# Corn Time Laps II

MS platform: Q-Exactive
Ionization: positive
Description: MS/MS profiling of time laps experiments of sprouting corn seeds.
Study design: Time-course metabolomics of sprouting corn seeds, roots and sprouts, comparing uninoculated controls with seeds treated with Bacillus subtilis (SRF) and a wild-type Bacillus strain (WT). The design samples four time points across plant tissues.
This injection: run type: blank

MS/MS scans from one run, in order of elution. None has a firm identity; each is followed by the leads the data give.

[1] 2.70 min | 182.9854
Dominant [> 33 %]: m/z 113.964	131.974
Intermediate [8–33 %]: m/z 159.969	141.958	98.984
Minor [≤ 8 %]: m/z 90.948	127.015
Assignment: Likely inorganic or metal-containing ion.

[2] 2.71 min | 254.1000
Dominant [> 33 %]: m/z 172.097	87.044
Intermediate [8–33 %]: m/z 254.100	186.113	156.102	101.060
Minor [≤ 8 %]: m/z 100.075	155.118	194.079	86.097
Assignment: [M+Na]+ of C10H17NO5; best candidate, uncertain: 2-[acetyl(2-acetyloxyethyl)amino]ethyl acetate, CC(=O)OCCN(CCOC(C)=O)C(C)=O. This scan alone may not settle the call.
Peak assignments: 86.097 C5H12N+ | 87.044 C4H7O2+ | 100.075 C5H10NO+ | 101.060 C5H9O2+ | 156.102 C8H14NO2+ | 172.097 C8H14NO3+ | 186.113 C9H16NO3+ | 194.079 C8H13NNaO3+ | 254.100 C10H17NNaO5+ (precursor)
Structure candidates for C10H17NO5 [M+Na]+, most likely first: 2-[acetyl(2-acetyloxyethyl)amino]ethyl acetate, CC(=O)OCCN(CCOC(C)=O)C(C)=O 59% | none of these 41%

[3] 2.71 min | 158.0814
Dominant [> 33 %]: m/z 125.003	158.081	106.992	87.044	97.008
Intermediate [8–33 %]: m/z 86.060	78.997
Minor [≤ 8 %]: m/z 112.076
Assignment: Best ion formula, uncertain: C7H12NO3+. Some main peaks are unassigned, so the spectrum may be mixed.

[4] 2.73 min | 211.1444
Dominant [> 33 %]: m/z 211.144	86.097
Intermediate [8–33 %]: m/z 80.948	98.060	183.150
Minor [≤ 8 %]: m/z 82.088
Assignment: Tentatively Cyclo(proline-leucine), CC(C)CC1NC(=O)C2CCCN2C1=O or a related isomer (C11H18N2O2, [M+H]+).
Peak assignments: 86.097 C5H12N+ | 98.060 C5H8NO+ | 183.150 C10H19N2O+ | 211.144 C11H19N2O2+ (precursor)
Structure candidates for C11H18N2O2 [M+H]+, most likely first: Cyclo(proline-leucine), CC(C)CC1NC(=O)C2CCCN2C1=O 44% | none of these 56%

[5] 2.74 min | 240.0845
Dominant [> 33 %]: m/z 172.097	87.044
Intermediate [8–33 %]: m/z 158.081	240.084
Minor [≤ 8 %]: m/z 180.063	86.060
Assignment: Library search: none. Formula candidates: C9H15NNaO5+, score 0.23. Small ions: 172.097 C8H14NO3+, 158.081 C7H12NO3+, 87.044 C4H7O2+.

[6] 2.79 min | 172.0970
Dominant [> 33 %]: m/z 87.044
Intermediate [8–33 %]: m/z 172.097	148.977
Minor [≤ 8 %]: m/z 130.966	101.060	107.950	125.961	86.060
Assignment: Best ion formula, uncertain: C8H14NO3+. This scan alone may not settle the call.
Peak assignments: 87.044 C4H7O2+ | 101.060 C5H9O2+ | 172.097 C8H14NO3+ (precursor)

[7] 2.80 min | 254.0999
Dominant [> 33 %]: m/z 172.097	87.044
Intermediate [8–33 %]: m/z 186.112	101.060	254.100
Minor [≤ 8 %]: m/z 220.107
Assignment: [M+Na]+ of C10H17NO5; best candidate, uncertain: 2-[acetyl(2-acetyloxyethyl)amino]ethyl acetate, CC(=O)OCCN(CCOC(C)=O)C(C)=O.
Peak assignments: 87.044 C4H7O2+ | 101.060 C5H9O2+ | 172.097 C8H14NO3+ | 186.112 C9H16NO3+ | 254.100 C10H17NNaO5+ (precursor)
Structure candidates for C10H17NO5 [M+Na]+, most likely first: 2-[acetyl(2-acetyloxyethyl)amino]ethyl acetate, CC(=O)OCCN(CCOC(C)=O)C(C)=O 65% | none of these 35%

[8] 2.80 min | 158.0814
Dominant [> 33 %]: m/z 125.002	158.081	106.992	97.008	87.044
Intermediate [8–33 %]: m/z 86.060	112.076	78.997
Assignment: Best ion formula, uncertain: C7H12NO3+. Some main peaks are unassigned, so the spectrum may be mixed.
